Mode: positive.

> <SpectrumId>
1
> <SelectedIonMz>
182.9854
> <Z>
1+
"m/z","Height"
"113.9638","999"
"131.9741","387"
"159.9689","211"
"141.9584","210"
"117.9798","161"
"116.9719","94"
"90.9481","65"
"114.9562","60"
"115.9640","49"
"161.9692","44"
Reads as inorganic or metal-containing ion. Estimated probability 0.80. Elutes at 469 s.

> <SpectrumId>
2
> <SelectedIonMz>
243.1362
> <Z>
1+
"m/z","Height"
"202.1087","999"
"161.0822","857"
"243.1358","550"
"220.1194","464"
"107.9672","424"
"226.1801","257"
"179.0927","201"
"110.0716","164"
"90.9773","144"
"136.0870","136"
Ion formula C12H15N6+; adduct and structure open. This ion alone may not settle the call. Elutes at 455 s.

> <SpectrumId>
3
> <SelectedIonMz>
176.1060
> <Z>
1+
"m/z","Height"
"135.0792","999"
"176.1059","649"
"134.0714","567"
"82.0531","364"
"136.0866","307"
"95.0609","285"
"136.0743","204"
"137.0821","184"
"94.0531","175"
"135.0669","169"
Fragments with one fitting formula: 137.0821 C6H9N4+, 136.0866 C7H10N3+, 134.0714 C7H8N3+. Formula: undetermined. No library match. Elutes at 458 s.

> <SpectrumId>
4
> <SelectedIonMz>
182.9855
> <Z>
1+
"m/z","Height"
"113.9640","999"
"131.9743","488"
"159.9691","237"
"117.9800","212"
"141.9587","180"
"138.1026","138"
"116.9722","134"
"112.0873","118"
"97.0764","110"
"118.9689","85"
Reads as inorganic or metal-containing ion. Estimated probability 0.80. Elutes at 449 s.

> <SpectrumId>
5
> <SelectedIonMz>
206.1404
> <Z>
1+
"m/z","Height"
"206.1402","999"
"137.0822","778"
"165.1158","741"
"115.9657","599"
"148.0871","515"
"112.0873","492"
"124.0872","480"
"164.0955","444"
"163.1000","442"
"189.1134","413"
Best ion formula, uncertain: C10H16N5+. A better scan would help confirm this. Elutes at 461 s.

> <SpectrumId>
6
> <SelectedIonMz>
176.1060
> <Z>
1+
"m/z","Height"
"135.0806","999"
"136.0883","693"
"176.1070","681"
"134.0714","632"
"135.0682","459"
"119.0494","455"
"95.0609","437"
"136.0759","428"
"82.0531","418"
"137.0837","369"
Fragments with one fitting formula: 136.0759 C8H10NO+, 134.0714 C7H8N3+. Formula: undetermined. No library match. Elutes at 464 s.

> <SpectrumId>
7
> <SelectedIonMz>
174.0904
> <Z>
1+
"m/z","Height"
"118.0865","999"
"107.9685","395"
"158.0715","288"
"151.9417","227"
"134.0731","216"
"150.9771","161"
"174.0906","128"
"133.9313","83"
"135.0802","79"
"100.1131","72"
Fragments with one fitting formula: 158.0715 C9H8N3+. Formula: undetermined. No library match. Elutes at 465 s.

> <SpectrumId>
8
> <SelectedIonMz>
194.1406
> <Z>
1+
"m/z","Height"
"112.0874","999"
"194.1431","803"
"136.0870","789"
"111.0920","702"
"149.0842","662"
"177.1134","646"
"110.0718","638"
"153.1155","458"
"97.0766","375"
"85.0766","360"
Precursor loses NH3 to 177.1134, C2H7N to 149.0842. Fragments with one fitting formula: 136.0870 C7H10N3+, 112.0874 C5H10N3+, 111.0920 C6H11N2+, 110.0718 C5H8N3+, 97.0766 C5H9N2+, 85.0766 C4H9N2+. Formula: undetermined. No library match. Elutes at 456 s.

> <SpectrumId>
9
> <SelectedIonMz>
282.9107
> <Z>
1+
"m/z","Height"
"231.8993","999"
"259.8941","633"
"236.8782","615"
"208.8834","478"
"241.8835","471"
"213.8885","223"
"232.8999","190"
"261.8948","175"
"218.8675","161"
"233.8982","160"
Reads as inorganic or metal-containing ion. Estimated probability 0.80. Elutes at 470 s.

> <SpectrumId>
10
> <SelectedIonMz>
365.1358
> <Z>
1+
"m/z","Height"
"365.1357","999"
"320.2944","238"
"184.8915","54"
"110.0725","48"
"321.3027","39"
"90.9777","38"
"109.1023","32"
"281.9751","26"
Best ion formula, uncertain: C20H22NaO5+. A better scan would help confirm this. Elutes at 463 s.

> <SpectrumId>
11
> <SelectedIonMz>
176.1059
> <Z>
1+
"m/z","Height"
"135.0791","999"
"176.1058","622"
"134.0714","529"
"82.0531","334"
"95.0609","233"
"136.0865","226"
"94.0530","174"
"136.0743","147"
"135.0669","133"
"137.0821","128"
Fragments with one fitting formula: 137.0821 C6H9N4+, 134.0714 C7H8N3+. Formula: undetermined. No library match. Elutes at 452 s.

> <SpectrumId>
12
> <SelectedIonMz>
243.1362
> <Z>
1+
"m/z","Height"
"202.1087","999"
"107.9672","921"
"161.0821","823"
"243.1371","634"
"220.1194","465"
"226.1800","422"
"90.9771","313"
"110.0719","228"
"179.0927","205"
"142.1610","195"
Best ion formula, uncertain: C12H15N6+. This ion alone may not settle the call. Elutes at 462 s.

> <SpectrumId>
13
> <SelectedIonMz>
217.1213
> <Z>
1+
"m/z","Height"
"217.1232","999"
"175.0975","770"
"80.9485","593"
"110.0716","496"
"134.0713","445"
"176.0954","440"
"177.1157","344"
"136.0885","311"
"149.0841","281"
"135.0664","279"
Fragments with one fitting formula: 134.0713 C7H8N3+, 110.0716 C5H8N3+. Formula: undetermined. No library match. Elutes at 451 s.

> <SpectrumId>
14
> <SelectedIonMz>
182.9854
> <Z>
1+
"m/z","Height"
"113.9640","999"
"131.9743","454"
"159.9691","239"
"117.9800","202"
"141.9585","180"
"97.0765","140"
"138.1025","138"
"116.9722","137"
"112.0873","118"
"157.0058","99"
Reads as inorganic or metal-containing ion. Estimated probability 0.80. Elutes at 455 s.

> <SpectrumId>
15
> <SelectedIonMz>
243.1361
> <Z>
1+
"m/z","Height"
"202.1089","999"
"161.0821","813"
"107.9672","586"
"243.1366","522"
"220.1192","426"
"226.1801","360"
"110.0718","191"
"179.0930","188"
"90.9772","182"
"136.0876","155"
Best ion formula, uncertain: C12H15N6+. This ion alone may not settle the call. Elutes at 450 s.

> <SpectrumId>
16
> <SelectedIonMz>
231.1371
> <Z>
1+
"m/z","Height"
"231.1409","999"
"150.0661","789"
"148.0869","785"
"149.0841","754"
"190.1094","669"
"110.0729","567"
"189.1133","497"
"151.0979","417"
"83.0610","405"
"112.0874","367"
Fragments with one fitting formula: 151.0979 C7H11N4+, 148.0869 C8H10N3+, 112.0874 C5H10N3+, 83.0610 C4H7N2+. Formula: undetermined. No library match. Elutes at 462 s.

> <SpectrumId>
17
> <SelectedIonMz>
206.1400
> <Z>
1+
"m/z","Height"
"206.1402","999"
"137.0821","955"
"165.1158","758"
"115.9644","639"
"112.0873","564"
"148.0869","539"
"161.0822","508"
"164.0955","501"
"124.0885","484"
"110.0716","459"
Ion formula C10H16N5+; adduct and structure open. A better scan would help confirm this. Elutes at 455 s.

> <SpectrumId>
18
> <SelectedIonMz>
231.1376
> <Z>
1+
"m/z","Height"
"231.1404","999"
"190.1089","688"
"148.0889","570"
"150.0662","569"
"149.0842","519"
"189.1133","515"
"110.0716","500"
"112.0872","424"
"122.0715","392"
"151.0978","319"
Fragments with one fitting formula: 112.0872 C5H10N3+, 110.0716 C5H8N3+. Formula: undetermined. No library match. Elutes at 456 s.

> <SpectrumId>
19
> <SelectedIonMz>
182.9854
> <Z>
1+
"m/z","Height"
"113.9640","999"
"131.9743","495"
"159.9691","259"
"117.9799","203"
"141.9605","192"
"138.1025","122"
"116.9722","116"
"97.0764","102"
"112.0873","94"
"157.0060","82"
Reads as inorganic or metal-containing ion. Estimated probability 0.80. Elutes at 461 s.

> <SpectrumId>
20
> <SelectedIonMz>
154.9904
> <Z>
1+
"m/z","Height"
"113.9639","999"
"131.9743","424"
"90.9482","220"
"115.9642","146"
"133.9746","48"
Reads as inorganic or metal-containing ion. Estimated probability 0.80. Elutes at 469 s.

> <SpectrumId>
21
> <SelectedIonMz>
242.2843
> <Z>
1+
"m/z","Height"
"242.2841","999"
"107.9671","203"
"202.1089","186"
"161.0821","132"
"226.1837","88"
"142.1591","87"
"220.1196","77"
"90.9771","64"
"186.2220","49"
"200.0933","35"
Best ion formula, uncertain: C16H36N+. Elutes at 463 s.

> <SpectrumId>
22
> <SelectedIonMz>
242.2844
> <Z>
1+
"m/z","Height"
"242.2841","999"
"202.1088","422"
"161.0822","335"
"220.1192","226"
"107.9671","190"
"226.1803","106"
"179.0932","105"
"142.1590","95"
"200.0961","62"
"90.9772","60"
Best ion formula, uncertain: C16H36N+. Much of the strong signal is not assigned to this ion. Elutes at 456 s.

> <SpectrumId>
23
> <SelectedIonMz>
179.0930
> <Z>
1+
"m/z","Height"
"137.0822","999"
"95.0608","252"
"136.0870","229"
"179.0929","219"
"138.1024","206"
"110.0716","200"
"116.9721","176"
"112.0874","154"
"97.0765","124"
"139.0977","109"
C8H11N4O+; most likely C8H10N4O as [M+H]+. No structure assigned. Estimated probability 0.83. Elutes at 448 s.
Annotated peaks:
  179.0929 C8H11N4O+ precursor
  137.0822 C6H9N4+ loss of C2H2O
  136.0870 C7H10N3+ loss of HNCO
  112.0874 C5H10N3+ loss of C3HNO
  110.0716 C5H8N3+ loss of C3H3NO
  97.0765 C5H9N2+ loss of C3H2N2O
  95.0608 C5H7N2+ loss of C3H4N2O

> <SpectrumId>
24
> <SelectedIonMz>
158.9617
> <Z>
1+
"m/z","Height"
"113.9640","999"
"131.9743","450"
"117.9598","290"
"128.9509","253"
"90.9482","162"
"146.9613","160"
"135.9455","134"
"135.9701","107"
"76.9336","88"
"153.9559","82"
Reads as inorganic or metal-containing ion. Estimated probability 0.80. Elutes at 471 s.

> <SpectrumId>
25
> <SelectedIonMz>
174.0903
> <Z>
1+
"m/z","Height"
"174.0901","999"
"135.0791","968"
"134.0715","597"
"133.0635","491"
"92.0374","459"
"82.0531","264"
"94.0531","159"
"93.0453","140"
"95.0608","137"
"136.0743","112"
Fragments with one fitting formula: 134.0715 C7H8N3+. Formula: undetermined. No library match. Elutes at 446 s.

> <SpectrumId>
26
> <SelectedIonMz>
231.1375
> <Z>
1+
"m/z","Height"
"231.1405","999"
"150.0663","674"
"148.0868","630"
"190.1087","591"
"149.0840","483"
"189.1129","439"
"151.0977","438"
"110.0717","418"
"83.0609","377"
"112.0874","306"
Fragments with one fitting formula: 112.0874 C5H10N3+, 110.0717 C5H8N3+, 83.0609 C4H7N2+. Formula: undetermined. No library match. Elutes at 450 s.

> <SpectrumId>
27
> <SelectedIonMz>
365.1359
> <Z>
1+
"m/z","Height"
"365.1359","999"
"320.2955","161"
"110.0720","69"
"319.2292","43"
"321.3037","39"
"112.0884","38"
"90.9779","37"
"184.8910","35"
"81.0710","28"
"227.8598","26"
Best ion formula, uncertain: C20H22NaO5+. A better scan would help confirm this. Elutes at 449 s.

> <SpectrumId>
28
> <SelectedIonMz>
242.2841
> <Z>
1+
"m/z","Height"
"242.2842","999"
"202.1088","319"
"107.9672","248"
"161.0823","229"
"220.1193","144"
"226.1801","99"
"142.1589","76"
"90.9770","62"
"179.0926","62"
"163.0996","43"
Best ion formula, uncertain: C16H36N+. Elutes at 445 s.

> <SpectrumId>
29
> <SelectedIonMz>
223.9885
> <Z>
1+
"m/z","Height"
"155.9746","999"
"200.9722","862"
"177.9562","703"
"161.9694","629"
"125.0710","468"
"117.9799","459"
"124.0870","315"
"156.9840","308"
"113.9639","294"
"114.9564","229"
Reads as inorganic or metal-containing ion. Estimated probability 0.80. Elutes at 467 s.

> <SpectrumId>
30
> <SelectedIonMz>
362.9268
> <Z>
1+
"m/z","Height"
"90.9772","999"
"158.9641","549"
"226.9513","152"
Probably not a sample metabolite as such: salt cluster ion, C5H5O10Na6+. Estimated probability 0.94. Elutes at 464 s.

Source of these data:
Listed for the study as a whole: Homo sapiens, environmental samples
Instrument: Orbitrap (Q-Exactive)
Study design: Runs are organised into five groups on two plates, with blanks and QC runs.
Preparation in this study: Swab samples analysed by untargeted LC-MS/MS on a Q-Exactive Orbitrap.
This injection: material: swab
